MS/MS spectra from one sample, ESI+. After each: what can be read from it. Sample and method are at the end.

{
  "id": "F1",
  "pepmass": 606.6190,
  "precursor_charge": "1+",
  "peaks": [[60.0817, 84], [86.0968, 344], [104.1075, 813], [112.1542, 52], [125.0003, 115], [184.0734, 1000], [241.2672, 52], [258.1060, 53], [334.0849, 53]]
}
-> By mass alone: 104.1075 C5H14NO+, 86.0968 C5H12N+, 60.0817 C3H10N+. Commonly read as 104.1075 (choline), though other structures fit. Formula: undetermined. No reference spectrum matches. Elutes at 317 s.

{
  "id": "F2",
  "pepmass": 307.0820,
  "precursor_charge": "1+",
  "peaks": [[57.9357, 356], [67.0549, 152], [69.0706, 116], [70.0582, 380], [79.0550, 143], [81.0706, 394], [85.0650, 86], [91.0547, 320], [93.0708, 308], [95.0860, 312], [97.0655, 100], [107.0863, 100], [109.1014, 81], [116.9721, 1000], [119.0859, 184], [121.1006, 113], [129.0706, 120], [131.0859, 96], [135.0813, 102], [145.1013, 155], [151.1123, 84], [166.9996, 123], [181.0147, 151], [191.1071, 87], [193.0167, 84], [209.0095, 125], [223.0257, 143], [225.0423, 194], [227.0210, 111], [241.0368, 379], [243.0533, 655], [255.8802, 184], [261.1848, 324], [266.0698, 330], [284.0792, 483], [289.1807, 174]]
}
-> By mass alone: 131.0859 C10H11+, 129.0706 C10H9+, 119.0859 C9H11+, 109.1014 C8H13+, 107.0863 C8H11+, 95.0860 C7H11+, 93.0708 C7H9+, 91.0547 C7H7+, 81.0706 C6H9+, 79.0550 C6H7+, 69.0706 C5H9+, 67.0549 C5H7+. Commonly read as 91.0547 (benzyl or tropylium), though other structures fit. Formula: undetermined. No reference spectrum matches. Elutes at 318 s.

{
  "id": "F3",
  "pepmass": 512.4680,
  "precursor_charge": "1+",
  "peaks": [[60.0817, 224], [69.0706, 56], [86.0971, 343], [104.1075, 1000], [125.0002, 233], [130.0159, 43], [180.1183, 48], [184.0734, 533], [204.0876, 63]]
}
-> By mass alone: 104.1075 C5H14NO+, 86.0971 C5H12N+, 69.0706 C5H9+, 60.0817 C3H10N+. Commonly read as 104.1075 (choline), though other structures fit. Formula: undetermined. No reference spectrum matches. Elutes at 318 s.

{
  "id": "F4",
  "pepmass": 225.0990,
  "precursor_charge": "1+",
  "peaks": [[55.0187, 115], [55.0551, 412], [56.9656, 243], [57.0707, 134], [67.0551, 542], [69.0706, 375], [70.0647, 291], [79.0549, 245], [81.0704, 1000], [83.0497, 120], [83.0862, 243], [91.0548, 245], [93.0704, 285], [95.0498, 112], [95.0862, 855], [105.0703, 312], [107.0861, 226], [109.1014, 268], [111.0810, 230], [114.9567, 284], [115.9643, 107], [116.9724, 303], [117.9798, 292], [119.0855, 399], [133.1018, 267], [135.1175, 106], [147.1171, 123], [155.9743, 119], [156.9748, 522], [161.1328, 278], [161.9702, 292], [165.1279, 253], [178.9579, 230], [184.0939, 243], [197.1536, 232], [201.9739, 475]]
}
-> By mass alone: 133.1018 C10H13+, 109.1014 C8H13+, 107.0861 C8H11+, 105.0703 C8H9+, 95.0862 C7H11+, 93.0704 C7H9+, 91.0548 C7H7+, 83.0862 C6H11+, 81.0704 C6H9+, 79.0549 C6H7+, 70.0647 C4H8N+, 69.0706 C5H9+, 67.0551 C5H7+, 57.0707 C4H9+, 55.0551 C4H7+, 55.0187 C3H3O+. Commonly read as 91.0548 (benzyl or tropylium), 70.0647 (proline immonium), though other structures fit. Formula: undetermined. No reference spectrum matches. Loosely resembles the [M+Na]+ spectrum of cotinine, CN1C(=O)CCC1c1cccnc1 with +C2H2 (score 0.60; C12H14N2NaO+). Elutes at 319 s.

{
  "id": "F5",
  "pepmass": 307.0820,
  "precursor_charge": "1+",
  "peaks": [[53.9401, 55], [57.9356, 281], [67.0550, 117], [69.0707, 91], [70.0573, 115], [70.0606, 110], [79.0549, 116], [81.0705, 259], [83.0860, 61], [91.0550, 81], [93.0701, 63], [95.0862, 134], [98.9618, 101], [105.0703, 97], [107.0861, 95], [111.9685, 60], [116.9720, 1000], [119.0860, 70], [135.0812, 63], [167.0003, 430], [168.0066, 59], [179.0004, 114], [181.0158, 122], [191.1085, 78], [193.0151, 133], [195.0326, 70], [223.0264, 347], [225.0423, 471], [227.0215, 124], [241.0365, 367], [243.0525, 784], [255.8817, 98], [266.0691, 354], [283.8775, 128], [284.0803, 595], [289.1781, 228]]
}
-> Tentative composition C16H11N4O3+. The call may need more than this one scan. Elutes at 319 s.

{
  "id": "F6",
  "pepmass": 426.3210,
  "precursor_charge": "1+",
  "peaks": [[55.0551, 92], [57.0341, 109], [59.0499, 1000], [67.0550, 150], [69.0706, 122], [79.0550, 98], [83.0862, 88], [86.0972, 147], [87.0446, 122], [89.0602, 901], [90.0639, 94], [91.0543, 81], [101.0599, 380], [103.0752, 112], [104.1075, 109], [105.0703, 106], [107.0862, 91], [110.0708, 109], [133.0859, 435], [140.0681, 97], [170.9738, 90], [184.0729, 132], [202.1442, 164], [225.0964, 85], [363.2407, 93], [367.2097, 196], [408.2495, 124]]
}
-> Tentative composition C24H44NO5+. Estimated probability 0.70. Elutes at 319 s.
Peak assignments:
55.0551 C4H7+
57.0341 C3H5O+
59.0499 C3H7O+
67.0550 C5H7+
69.0706 C5H9+
79.0550 C6H7+
83.0862 C6H11+
86.0972 C5H12N+
87.0446 C4H7O2+
91.0543 C7H7+
101.0599 C5H9O2+
103.0752 C5H11O2+
104.1075 C5H14NO+
105.0703 C8H9+
107.0862 C8H11+
202.1442 C10H20NO3+

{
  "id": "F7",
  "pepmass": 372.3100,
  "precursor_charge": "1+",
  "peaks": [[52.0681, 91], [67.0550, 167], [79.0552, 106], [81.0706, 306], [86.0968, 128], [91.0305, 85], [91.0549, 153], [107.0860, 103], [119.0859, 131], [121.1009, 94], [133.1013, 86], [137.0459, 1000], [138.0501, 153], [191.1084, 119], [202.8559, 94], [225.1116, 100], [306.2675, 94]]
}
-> Tentative composition C21H42NO4+. This scan alone may not settle the call. Elutes at 319 s.

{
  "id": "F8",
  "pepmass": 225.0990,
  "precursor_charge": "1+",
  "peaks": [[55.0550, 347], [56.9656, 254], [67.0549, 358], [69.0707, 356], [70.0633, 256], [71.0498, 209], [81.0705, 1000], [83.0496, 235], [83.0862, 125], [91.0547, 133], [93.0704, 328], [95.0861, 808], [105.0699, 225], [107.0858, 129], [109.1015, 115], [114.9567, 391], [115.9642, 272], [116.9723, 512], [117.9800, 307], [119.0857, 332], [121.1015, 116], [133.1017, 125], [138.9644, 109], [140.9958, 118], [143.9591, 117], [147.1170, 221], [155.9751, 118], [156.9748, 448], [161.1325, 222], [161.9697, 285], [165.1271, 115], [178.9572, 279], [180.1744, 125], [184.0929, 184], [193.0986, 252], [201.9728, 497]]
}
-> By mass alone: 133.1017 C10H13+, 121.1015 C9H13+, 119.0857 C9H11+, 109.1015 C8H13+, 107.0858 C8H11+, 105.0699 C8H9+, 95.0861 C7H11+, 93.0704 C7H9+, 91.0547 C7H7+, 83.0862 C6H11+, 81.0705 C6H9+, 69.0707 C5H9+, 67.0549 C5H7+, 55.0550 C4H7+. Formula: undetermined. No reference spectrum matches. Elutes at 320 s.

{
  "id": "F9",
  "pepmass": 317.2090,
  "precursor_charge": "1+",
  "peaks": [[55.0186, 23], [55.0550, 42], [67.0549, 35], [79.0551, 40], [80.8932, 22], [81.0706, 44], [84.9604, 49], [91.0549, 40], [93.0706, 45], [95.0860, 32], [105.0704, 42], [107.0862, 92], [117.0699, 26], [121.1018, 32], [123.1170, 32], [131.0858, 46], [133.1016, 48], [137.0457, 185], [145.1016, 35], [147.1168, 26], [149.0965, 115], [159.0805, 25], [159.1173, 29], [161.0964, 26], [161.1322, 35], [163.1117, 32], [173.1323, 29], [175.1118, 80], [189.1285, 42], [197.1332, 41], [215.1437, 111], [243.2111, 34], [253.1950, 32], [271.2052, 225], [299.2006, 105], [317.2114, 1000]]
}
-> Tentative composition C20H29O3+. Likely class: Prenol lipids. Estimated probability 0.82. Elutes at 320 s.
Peak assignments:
55.0186 C3H3O+
55.0550 C4H7+
67.0549 C5H7+
79.0551 C6H7+
81.0706 C6H9+
91.0549 C7H7+
93.0706 C7H9+
95.0860 C7H11+
105.0704 C8H9+
107.0862 C8H11+
117.0699 C9H9+
121.1018 C9H13+
123.1170 C9H15+
131.0858 C10H11+
133.1016 C10H13+
145.1016 C11H13+
147.1168 C11H15+
149.0965 C10H13O+
159.0805 C11H11O+
159.1173 C12H15+
161.0964 C11H13O+
161.1322 C12H17+
163.1117 C11H15O+
173.1323 C13H17+
175.1118 C12H15O+
189.1285 C13H17O+
197.1332 C15H17+
215.1437 C15H19O+
243.2111 C18H27+
253.1950 C19H25+
271.2052 C19H27O+
299.2006 C20H27O2+
317.2114 precursor
Possible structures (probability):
CC(C)C1(O)C=C2C(=O)CC3C(C)(C(=O)O)CCCC3(C)C2CC1 as [M+H-H2O]+ 0.18
C=CC1(C)C=C2C(=O)CC3C(C)(C(=O)O)CCCC3(C)C2CC1 as [M+H]+ 0.06
not listed 0.76

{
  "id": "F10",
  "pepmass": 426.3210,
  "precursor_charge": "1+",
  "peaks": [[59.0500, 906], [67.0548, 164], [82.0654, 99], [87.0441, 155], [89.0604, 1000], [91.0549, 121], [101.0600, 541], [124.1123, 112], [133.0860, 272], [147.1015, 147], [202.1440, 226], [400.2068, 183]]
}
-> Tentative composition C24H44NO5+. Estimated probability 0.69. Elutes at 320 s.
Peak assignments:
59.0500 C3H7O+
67.0548 C5H7+
82.0654 C5H8N+
87.0441 C4H7O2+
91.0549 C7H7+
101.0600 C5H9O2+
124.1123 C8H14N+
147.1015 C7H15O3+
202.1440 C10H20NO3+

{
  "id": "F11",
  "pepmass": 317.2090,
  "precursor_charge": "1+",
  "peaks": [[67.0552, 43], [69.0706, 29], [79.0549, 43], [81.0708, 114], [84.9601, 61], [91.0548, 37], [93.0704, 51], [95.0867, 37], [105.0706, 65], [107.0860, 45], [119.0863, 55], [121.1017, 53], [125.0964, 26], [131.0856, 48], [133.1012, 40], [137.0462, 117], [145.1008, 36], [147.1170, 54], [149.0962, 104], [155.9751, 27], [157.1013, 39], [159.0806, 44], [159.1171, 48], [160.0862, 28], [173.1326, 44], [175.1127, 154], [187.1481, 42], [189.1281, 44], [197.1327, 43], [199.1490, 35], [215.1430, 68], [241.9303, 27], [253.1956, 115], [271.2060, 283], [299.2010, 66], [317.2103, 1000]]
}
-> Likely formula C20H28O3 ([M+H]+, ion C20H29O3+). Likely class: Prenol lipids. Estimated probability 0.75. Elutes at 322 s.
Peak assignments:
67.0552 C5H7+
69.0706 C5H9+
79.0549 C6H7+
81.0708 C6H9+
91.0548 C7H7+
93.0704 C7H9+
95.0867 C7H11+
105.0706 C8H9+
107.0860 C8H11+
119.0863 C9H11+
121.1017 C9H13+
125.0964 C8H13O+
131.0856 C10H11+
133.1012 C10H13+
145.1008 C11H13+
147.1170 C11H15+
149.0962 C10H13O+
157.1013 C12H13+
159.0806 C11H11O+
159.1171 C12H15+
173.1326 C13H17+
175.1127 C12H15O+
187.1481 C14H19+
189.1281 C13H17O+
197.1327 C15H17+
199.1490 C15H19+
215.1430 C15H19O+
253.1956 C19H25+
271.2060 C19H27O+
299.2010 C20H27O2+
317.2103 precursor
Possible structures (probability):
CC(C)C1(O)C=C2C(=O)CC3C(C)(C(=O)O)CCCC3(C)C2CC1 as [M+H-H2O]+ 0.12
C=CC1(C)C=C2C(=O)CC3C(C)(C(=O)O)CCCC3(C)C2CC1 as [M+H]+ 0.08
not listed 0.80

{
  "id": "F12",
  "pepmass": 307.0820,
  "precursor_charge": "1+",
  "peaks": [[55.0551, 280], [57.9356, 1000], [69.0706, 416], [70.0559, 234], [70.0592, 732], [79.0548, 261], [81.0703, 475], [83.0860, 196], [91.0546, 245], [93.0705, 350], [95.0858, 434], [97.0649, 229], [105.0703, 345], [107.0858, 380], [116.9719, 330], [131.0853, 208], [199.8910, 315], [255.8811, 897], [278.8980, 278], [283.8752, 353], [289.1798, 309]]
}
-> Tentative composition C16H11N4O3+. The call may need more than this one scan. Elutes at 323 s.

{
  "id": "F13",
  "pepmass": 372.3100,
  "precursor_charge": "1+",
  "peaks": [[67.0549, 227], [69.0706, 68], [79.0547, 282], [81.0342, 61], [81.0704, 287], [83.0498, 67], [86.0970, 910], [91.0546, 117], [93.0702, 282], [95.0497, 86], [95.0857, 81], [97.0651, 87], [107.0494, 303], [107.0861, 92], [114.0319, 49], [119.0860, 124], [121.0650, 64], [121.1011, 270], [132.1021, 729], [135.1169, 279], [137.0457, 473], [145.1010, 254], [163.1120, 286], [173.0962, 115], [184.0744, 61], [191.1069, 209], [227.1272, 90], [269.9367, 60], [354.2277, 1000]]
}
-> Tentative composition C21H42NO4+. This scan alone may not settle the call. Estimated probability 0.84. Elutes at 323 s.
Peak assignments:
67.0549 C5H7+
69.0706 C5H9+
79.0547 C6H7+
81.0342 C5H5O+
81.0704 C6H9+
83.0498 C5H7O+
86.0970 C5H12N+
91.0546 C7H7+
93.0702 C7H9+
95.0497 C6H7O+
95.0857 C7H11+
97.0651 C6H9O+
107.0494 C7H7O+
107.0861 C8H11+
119.0860 C9H11+
121.0650 C8H9O+
121.1011 C9H13+
132.1021 C6H14NO2+
135.1169 C10H15+
145.1010 C11H13+
163.1120 C11H15O+
173.0962 C12H13O+
191.1069 C12H15O2+

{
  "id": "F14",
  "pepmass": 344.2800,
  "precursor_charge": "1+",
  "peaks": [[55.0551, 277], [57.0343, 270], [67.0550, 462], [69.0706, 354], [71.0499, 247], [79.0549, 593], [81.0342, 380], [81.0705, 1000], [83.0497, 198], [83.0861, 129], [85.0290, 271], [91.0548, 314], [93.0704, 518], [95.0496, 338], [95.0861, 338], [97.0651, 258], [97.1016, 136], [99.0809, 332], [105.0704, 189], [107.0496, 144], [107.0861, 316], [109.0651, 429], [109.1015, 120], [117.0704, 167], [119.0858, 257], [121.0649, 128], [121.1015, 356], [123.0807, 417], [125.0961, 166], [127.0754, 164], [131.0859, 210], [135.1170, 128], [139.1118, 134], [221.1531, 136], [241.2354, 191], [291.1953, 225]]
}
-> Tentative composition C19H38NO4+. Estimated probability 0.86. Elutes at 324 s.
Peak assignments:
55.0551 C4H7+
57.0343 C3H5O+
67.0550 C5H7+
69.0706 C5H9+
71.0499 C4H7O+
79.0549 C6H7+
81.0342 C5H5O+
81.0705 C6H9+
83.0497 C5H7O+
83.0861 C6H11+
85.0290 C4H5O2+
91.0548 C7H7+
93.0704 C7H9+
95.0496 C6H7O+
95.0861 C7H11+
97.0651 C6H9O+
97.1016 C7H13+
99.0809 C6H11O+
105.0704 C8H9+
107.0496 C7H7O+
107.0861 C8H11+
109.0651 C7H9O+
109.1015 C8H13+
117.0704 C9H9+
119.0858 C9H11+
121.0649 C8H9O+
121.1015 C9H13+
123.0807 C8H11O+
125.0961 C8H13O+
127.0754 C7H11O2+
131.0859 C10H11+
135.1170 C10H15+
139.1118 C9H15O+

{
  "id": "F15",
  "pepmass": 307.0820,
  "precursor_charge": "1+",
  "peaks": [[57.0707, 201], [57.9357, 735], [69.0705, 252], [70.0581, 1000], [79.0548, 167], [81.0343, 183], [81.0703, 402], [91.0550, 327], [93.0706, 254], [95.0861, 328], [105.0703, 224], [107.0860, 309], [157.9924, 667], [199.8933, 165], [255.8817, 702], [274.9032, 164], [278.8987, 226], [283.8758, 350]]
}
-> Tentative composition C16H11N4O3+. The call may need more than this one scan. Elutes at 324 s.

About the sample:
Source: Papio
Mass spectrometer: Q Exactive
Preparation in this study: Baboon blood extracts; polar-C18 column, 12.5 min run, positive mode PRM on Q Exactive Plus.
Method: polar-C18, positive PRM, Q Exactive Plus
Material: blood
Project: Massive UTEP BB Pos PRM 04192019
Repository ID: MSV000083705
